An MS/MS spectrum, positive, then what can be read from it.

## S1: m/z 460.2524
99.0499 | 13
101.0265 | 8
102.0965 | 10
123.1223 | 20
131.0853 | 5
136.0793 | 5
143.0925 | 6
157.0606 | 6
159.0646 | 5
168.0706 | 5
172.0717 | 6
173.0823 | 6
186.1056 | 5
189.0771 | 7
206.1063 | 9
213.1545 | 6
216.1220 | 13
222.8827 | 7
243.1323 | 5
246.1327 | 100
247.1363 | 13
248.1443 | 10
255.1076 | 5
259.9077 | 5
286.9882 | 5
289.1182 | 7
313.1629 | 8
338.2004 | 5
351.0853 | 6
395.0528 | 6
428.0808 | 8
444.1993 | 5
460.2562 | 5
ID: Small ions: 172.0717 C6H10N3O3+, 143.0925 C5H11N4O+. Retention 3.0 min.

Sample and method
Source: Trachymyrmex septentrionalis
Instrument: impact
Study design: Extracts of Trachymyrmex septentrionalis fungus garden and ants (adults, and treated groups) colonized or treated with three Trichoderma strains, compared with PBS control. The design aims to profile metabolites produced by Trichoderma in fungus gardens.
Material: ant
Extract: dichloromethane-methanol 2:1
Treatment: Trichoderma sp. JKS1921
Title: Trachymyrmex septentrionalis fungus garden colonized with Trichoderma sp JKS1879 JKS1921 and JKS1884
